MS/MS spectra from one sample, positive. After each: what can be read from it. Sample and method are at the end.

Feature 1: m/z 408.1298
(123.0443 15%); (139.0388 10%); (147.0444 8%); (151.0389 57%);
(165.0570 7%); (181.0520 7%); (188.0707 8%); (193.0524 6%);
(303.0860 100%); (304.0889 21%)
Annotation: Fragments with one fitting formula: 139.0388 C7H7O3+, 123.0443 C7H7O2+. Observed at 1.1 min.

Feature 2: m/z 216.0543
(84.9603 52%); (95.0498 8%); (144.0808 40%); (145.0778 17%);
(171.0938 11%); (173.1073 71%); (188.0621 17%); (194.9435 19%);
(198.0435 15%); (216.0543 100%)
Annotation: Mass differences fit H2O to 198.0435. Fragments with one fitting formula: 95.0498 C6H7O+. Observed at 1.1 min.

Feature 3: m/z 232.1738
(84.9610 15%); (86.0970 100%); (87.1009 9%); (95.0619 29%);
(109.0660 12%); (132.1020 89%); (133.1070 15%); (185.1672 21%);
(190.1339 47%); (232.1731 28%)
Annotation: [M+H]+ of C11H22N2O3; probably H-Ile-Val-OH, CCC(C)C(N)C(=O)NC(C(=O)O)C(C)C or a near isomer. Class: Carboxylic acids and derivatives. What was isolated is the M+1 isotope of that ion. Estimated probability 0.76. Observed at 1.2 min.

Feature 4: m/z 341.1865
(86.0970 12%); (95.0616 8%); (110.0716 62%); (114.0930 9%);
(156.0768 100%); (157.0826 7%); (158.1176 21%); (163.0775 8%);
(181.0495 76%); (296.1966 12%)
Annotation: Fragments with one fitting formula: 158.1176 C8H16NO2+, 86.0970 C5H12N+. Observed at 1.2 min.

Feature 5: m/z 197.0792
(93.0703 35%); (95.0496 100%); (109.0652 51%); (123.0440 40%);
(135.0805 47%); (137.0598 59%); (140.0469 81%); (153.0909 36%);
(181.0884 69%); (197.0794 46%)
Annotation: Best ion formula, uncertain: C8H14NaO4+. This spectrum alone may not be enough to confirm it. Observed at 1.2 min.

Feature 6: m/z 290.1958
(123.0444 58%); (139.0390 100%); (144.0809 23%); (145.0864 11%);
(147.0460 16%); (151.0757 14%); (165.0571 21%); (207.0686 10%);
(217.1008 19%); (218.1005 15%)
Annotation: Best ion formula, uncertain: C14H28NO5+. This spectrum alone may not be enough to confirm it. Estimated probability 0.56. Observed at 1.4 min.
Peak formulas, by exact mass: m/z 123.0444 C7H7O2+ loss of C7H21NO3 | m/z 139.0390 C7H7O3+ loss of C7H21NO2 | m/z 151.0757 C9H11O2+ loss of C5H17NO3

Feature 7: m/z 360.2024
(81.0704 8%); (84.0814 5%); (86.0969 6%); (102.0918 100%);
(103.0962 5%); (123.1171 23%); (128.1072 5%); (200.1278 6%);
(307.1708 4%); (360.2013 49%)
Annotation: C17H30NO7+; most likely C17H29NO7 as [M+H]+. No structure assigned. Estimated probability 0.90. Observed at 1.4 min.
Possible structures for C17H29NO7 [M+H]+ (probability): 0.13 CC1(C)CC(OC(=O)CC(CC(=O)O)C(=O)O)CC(C)(C)N1CCO (in silico) | 0.87 none of these
Peak formulas, by exact mass: m/z 81.0704 C6H9+ | m/z 84.0814 C5H10N+ | m/z 86.0969 C5H12N+ | m/z 102.0918 C5H12NO+ | m/z 123.1171 C9H15+ | m/z 128.1072 C7H14NO+ | m/z 200.1278 C10H18NO3+ loss of C7H12O4 | m/z 360.2013 C17H30NO7+ precursor

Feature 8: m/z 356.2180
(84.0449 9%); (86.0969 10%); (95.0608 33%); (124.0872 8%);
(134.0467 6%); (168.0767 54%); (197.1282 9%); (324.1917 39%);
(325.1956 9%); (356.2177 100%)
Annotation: Best ion formula, uncertain: C17H30N3O5+. This spectrum alone may not be enough to confirm it. Estimated probability 0.64. Observed at 1.5 min.
Peak formulas, by exact mass: m/z 84.0449 C4H6NO+ | m/z 86.0969 C5H12N+ | m/z 95.0608 C5H7N2+ | m/z 124.0872 C6H10N3+ | m/z 134.0467 C7H6N2O+• | m/z 168.0767 C7H10N3O2+ loss of C10H20O3 | m/z 197.1282 C10H17N2O2+ loss of C7H13NO3 | m/z 324.1917 C16H26N3O4+ loss of CH4O | m/z 356.2177 C17H30N3O5+ precursor

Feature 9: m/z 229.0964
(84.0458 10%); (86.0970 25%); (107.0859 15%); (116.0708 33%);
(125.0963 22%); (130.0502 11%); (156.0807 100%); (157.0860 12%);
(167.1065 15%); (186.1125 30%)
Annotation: Fragments with one fitting formula: 156.0807 C11H10N+, 107.0859 C8H11+, 86.0970 C5H12N+. Commonly read as 86.0970 (leucine or isoleucine immonium), though other structures fit. Observed at 1.5 min.

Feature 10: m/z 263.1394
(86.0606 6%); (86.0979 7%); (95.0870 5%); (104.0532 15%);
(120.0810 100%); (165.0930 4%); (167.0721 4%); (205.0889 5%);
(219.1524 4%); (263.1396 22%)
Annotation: Best ion formula, uncertain: C14H19N2O3+. Class: Carboxylic acids and derivatives. Estimated probability 0.61. Observed at 1.5 min.
Peak formulas, by exact mass: m/z 86.0606 C4H8NO+ loss of C10H11NO2 | m/z 120.0810 C8H10N+ loss of C6H9NO3 | m/z 263.1396 C14H19N2O3+ precursor

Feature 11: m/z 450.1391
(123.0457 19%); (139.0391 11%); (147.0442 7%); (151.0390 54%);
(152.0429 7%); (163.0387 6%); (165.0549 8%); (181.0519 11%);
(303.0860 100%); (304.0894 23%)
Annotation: Best ion formula, uncertain: C21H24NO10+. Estimated probability 0.52. Observed at 1.5 min.
Possible structures for C21H23NO10 [M+H]+ (probability): 0.14 O=C(O)CCC(NCc1c(O)cc(O)c2c1OC(c1ccc(O)c(O)c1)C(O)C2)C(=O)O (in silico) | 0.86 none of these
Peak formulas, by exact mass: m/z 139.0391 C7H7O3+ | m/z 147.0442 C9H7O2+ | m/z 151.0390 C8H7O3+ | m/z 163.0387 C9H7O3+ | m/z 165.0549 C9H9O3+ | m/z 181.0519 C12H7NO+• | m/z 303.0860 C16H15O6+ loss of C5H9NO4

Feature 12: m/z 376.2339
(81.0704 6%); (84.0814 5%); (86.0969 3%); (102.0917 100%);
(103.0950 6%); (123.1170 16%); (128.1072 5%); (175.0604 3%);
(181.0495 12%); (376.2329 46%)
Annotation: Fragments with one fitting formula: 123.1170 C9H15+, 102.0917 C5H12NO+, 84.0814 C5H10N+, 81.0704 C6H9+. Candidate ion formulas, none certain: C18H34NO7+ (84% of fragment height). Observed at 1.6 min.

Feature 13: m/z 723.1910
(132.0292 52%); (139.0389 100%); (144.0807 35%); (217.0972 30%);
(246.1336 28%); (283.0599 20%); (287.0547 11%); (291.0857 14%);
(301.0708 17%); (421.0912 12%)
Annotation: Fragments with one fitting formula: 144.0807 C10H10N+, 139.0389 C7H7O3+. Observed at 1.7 min.

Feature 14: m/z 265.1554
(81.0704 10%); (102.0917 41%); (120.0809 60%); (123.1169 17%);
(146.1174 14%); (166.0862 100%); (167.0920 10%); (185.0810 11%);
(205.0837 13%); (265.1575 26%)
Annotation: Fragments with one fitting formula: 123.1169 C9H15+, 120.0809 C8H10N+, 102.0917 C5H12NO+, 81.0704 C6H9+. Commonly read as 120.0809 (phenylalanine immonium), though other structures fit. Candidate ion formulas, none certain: C14H21N2O3+ (77% of fragment height). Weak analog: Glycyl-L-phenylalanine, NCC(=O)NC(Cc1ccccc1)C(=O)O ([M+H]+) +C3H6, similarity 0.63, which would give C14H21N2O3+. Observed at 1.8 min.

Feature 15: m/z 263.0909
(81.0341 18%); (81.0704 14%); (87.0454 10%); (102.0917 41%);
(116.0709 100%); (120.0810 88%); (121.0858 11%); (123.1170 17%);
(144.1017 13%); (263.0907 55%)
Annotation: Fragments with one fitting formula: 123.1170 C9H15+, 120.0810 C8H10N+, 116.0709 C5H10NO2+, 102.0917 C5H12NO+, 81.0704 C6H9+, 81.0341 C5H5O+. Commonly read as 120.0810 (phenylalanine immonium), though other structures fit. Observed at 1.9 min.

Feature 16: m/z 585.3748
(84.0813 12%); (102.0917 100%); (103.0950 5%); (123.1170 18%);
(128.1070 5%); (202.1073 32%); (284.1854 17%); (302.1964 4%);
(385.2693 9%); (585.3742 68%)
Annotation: Best ion formula, uncertain: C30H53N2O9+. Estimated probability 0.69. Observed at 1.9 min.
Possible structures for C30H52N2O9 [M+H]+ (probability): 0.10 CC1(C)CC(OC(=O)CCC(=O)OC2CC(C)(C)N(CCOC(=O)CCC(=O)O)C(C)(C)C2)CC(C)(C)N1CCO (in silico) | 0.90 none of these
Peak formulas, by exact mass: m/z 84.0813 C5H10N+ | m/z 102.0917 C5H12NO+ | m/z 123.1170 C9H15+ | m/z 128.1070 C7H14NO+ | m/z 202.1073 C9H16NO4+ | m/z 284.1854 C15H26NO4+ | m/z 302.1964 C15H28NO5+ | m/z 385.2693 C20H37N2O5+ | m/z 585.3742 C30H53N2O9+ precursor

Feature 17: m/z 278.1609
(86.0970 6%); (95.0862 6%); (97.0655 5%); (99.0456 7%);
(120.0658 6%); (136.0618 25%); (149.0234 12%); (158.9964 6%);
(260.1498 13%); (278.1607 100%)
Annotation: Best ion formula, uncertain: C12H24NO6+. Another ion of the same compound would help confirm this. Observed at 2.0 min.

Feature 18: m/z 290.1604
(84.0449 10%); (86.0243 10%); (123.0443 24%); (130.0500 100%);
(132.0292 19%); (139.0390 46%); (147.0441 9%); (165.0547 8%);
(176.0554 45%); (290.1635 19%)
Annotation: C13H24NO6+; most likely C13H23NO6 as [M+H]+. No structure assigned. Class: Carboxylic acids and derivatives. Estimated probability 0.81. Observed at 2.0 min.
Peak formulas, by exact mass: m/z 84.0449 C4H6NO+ | m/z 86.0243 C3H4NO2+ | m/z 123.0443 C7H7O2+ loss of C6H17NO4 | m/z 130.0500 C5H8NO3+ loss of C8H16O3 | m/z 132.0292 C4H6NO4+ loss of C9H18O2 | m/z 139.0390 C7H7O3+ loss of C6H17NO3 | m/z 147.0441 C9H7O2+ loss of C4H17NO4 | m/z 176.0554 C6H10NO5+ loss of C7H14O

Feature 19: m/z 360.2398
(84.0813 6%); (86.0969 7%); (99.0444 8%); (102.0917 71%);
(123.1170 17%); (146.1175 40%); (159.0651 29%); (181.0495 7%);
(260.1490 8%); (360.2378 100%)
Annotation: Fragments with one fitting formula: 146.1175 C7H16NO2+, 123.1170 C9H15+, 102.0917 C5H12NO+, 99.0444 C5H7O2+, 86.0969 C5H12N+, 84.0813 C5H10N+. Observed at 2.0 min.

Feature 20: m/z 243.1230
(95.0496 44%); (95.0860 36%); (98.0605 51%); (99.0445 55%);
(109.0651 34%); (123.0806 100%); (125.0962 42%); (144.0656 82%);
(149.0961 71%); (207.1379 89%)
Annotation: Fragments with one fitting formula: 149.0961 C10H13O+, 109.0651 C7H9O+, 99.0445 C5H7O2+, 98.0605 C5H8NO+, 95.0860 C7H11+, 95.0496 C6H7O+. Observed at 2.1 min.

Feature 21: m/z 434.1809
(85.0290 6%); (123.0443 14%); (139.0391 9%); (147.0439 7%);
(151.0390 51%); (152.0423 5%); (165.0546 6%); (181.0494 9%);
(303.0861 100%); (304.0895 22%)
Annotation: Best ion formula, uncertain: C22H28NO8+. Estimated probability 0.66. Observed at 2.1 min.
Peak formulas, by exact mass: m/z 85.0290 C4H5O2+ | m/z 123.0443 C7H7O2+ | m/z 139.0391 C7H7O3+ | m/z 147.0439 C9H7O2+ | m/z 151.0390 C8H7O3+ | m/z 165.0546 C9H9O3+ | m/z 181.0494 C9H9O4+ | m/z 303.0861 C16H15O6+ loss of C6H13NO2

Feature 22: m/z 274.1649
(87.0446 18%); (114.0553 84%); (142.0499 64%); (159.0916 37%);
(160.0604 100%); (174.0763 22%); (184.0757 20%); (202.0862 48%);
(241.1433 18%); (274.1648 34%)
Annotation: C13H24NO5+; most likely C13H23NO5 as [M+H]+. No structure assigned. Class: Carboxylic acids and derivatives. Estimated probability 0.80. Observed at 2.2 min.
Peak formulas, by exact mass: m/z 87.0446 C4H7O2+ loss of C9H17NO3 | m/z 114.0553 C5H8NO2+ loss of C8H16O3 | m/z 142.0499 C6H8NO3+ loss of C7H16O2 | m/z 160.0604 C6H10NO4+ loss of C7H14O | m/z 174.0763 C7H12NO4+ loss of C6H12O | m/z 274.1648 C13H24NO5+ precursor

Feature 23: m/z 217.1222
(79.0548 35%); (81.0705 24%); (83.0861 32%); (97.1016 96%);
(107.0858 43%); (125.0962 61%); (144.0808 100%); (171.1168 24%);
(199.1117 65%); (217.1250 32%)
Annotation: The ion is C14H17O2+. Estimated probability 0.94. Observed at 2.2 min.
Peak formulas, by exact mass: m/z 79.0548 C6H7+ loss of C8H10O2 | m/z 81.0705 C6H9+ loss of C8H8O2 | m/z 83.0861 C6H11+ loss of C8H6O2 | m/z 97.1016 C7H13+ loss of C7H4O2 | m/z 107.0858 C8H11+ loss of C6H6O2 | m/z 171.1168 C13H15+ loss of CH2O2 | m/z 199.1117 C14H15O+ loss of H2O | m/z 217.1250 C14H17O2+ precursor

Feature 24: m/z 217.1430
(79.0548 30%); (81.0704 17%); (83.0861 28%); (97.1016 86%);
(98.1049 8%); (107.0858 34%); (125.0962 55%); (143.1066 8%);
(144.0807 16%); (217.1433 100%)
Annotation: A weak lead: MG 8:0;O, C11H22O5, [M+H-H2O]+. Estimated probability 0.69. Observed at 2.2 min.
Peak formulas, by exact mass: m/z 79.0548 C6H7+ loss of C5H14O4 | m/z 81.0704 C6H9+ loss of C5H12O4 | m/z 83.0861 C6H11+ loss of C5H10O4 | m/z 97.1016 C7H13+ loss of C4H8O4 | m/z 107.0858 C8H11+ loss of C3H10O4 | m/z 143.1066 C8H15O2+ loss of C3H6O2 | m/z 217.1433 C11H21O4+ precursor

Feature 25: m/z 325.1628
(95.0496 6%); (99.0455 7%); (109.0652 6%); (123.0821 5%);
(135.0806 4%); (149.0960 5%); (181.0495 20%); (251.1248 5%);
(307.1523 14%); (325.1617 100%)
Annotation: C15H26NaO6+; most likely C15H26O6 as [M+Na]+. No structure assigned. Estimated probability 0.71. Observed at 2.3 min.
Peak formulas, by exact mass: m/z 95.0496 C6H7O+ | m/z 109.0652 C7H9O+ | m/z 149.0960 C10H13O+ loss of C5H13NaO5 | m/z 251.1248 C12H20NaO4+ loss of C3H6O2 | m/z 307.1523 C15H24NaO5+ loss of H2O | m/z 325.1617 C15H26NaO6+ precursor

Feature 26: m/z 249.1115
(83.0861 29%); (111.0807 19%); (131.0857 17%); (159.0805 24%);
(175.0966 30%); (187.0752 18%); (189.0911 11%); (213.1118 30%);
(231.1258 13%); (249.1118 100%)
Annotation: The ion is C14H17O4+. Estimated probability 1.00. Observed at 2.3 min.
Peak formulas, by exact mass: m/z 83.0861 C6H11+ loss of C8H6O4 | m/z 111.0807 C7H11O+ loss of C7H6O3 | m/z 131.0857 C10H11+ loss of C4H6O4 | m/z 159.0805 C11H11O+ loss of C3H6O3 | m/z 187.0752 C12H11O2+ loss of C2H6O2 | m/z 189.0911 C12H13O2+ loss of C2H4O2 | m/z 249.1118 C14H17O4+ precursor

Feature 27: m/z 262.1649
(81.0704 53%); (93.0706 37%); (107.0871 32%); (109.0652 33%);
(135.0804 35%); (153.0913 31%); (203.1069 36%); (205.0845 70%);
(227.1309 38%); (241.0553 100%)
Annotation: Best ion formula, uncertain: C12H24NO5+. Observed at 2.4 min.

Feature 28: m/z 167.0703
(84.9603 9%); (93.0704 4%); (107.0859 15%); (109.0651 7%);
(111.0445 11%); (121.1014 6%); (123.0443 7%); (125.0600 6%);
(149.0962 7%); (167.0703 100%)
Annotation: C9H11O3+; most likely C9H10O3 as [M+H]+. No structure assigned. Estimated probability 0.83. Observed at 2.4 min.
Peak formulas, by exact mass: m/z 93.0704 C7H9+ loss of C2H2O3 | m/z 109.0651 C7H9O+ loss of C2H2O2 | m/z 111.0445 C6H7O2+ loss of C3H4O | m/z 123.0443 C7H7O2+ loss of C2H4O | m/z 125.0600 C7H9O2+ loss of C2H2O | m/z 167.0703 C9H11O3+ precursor

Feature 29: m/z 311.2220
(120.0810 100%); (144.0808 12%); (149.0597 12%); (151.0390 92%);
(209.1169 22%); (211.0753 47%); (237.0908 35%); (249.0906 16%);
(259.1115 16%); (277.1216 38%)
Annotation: Fragments with one fitting formula: 144.0808 C10H10N+, 120.0810 C8H10N+. Commonly read as 120.0810 (phenylalanine immonium), though other structures fit. Observed at 2.5 min.

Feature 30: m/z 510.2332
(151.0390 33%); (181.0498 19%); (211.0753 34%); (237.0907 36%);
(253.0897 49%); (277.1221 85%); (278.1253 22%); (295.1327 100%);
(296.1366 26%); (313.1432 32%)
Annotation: The ion is C25H36NO10+. Estimated probability 1.00. Observed at 2.5 min.
Peak formulas, by exact mass: m/z 151.0390 C8H7O3+ | m/z 181.0498 C9H9O4+ | m/z 211.0753 C14H11O2+ | m/z 237.0907 C16H13O2+ | m/z 253.0897 C19H11N+• | m/z 277.1221 C19H17O2+ | m/z 313.1432 C19H21O4+ loss of C6H15NO6

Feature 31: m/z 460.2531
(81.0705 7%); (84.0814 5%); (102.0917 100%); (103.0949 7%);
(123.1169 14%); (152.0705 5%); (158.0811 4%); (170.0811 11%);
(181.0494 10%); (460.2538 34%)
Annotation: Candidate ion formulas, none certain: C22H38NO9+ (89% of fragment height). Under C22H38NO9+: main product ions: 181.0494 C9H9O4+, 170.0811 C8H12NO3+, 158.0811 C7H12NO3+, 152.0705 C8H10NO2+, 123.1169 C9H15+, 81.0705 C6H9+. Observed at 2.6 min.

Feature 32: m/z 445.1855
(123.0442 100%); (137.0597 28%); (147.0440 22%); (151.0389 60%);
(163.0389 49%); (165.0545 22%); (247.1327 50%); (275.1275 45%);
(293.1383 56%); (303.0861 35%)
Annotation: Fragments with one fitting formula: 123.0442 C7H7O2+. Observed at 2.6 min.

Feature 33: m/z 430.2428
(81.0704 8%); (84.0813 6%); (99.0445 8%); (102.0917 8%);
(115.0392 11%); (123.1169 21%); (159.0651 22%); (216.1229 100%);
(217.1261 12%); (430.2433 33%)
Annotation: [M+H]+ of C21H35NO8, probably COC(=O)CCC(=O)OCCN1C(C)(C)CC(OC(=O)CCC(=O)OC)CC1(C)C. Class: Carboxylic acids and derivatives. Estimated probability 0.77. Observed at 2.7 min.
Possible structures for C21H35NO8 [M+H]+ (probability): 0.77 COC(=O)CCC(=O)OCCN1C(C)(C)CC(OC(=O)CCC(=O)OC)CC1(C)C | 0.23 none of these
Peak formulas, by exact mass: m/z 81.0704 C6H9+ | m/z 84.0813 C5H10N+ tetrahydropyridinium (piperidine type) | m/z 99.0445 C5H7O2+ | m/z 102.0917 C5H12NO+ | m/z 115.0392 C5H7O3+ (piece *C(=O)CCC(=O)OC) | m/z 123.1169 C9H15+ | m/z 159.0651 C7H11O4+ (piece *CCOC(=O)CCC(=O)OC) | m/z 216.1229 C10H18NO4+ | m/z 430.2433 C21H36NO8+ precursor

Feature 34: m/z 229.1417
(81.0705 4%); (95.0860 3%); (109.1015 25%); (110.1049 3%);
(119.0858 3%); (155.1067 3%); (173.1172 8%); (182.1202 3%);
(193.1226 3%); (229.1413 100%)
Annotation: Fragments with one fitting formula: 173.1172 C9H17O3+, 155.1067 C9H15O2+. Observed at 2.8 min.

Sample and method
Sample origin: Homo sapiens
MS platform: Q Exactive
Preparation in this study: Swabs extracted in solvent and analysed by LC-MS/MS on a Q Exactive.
Sample: material: skin swab
Title: MS Group 3 through 3
Keywords: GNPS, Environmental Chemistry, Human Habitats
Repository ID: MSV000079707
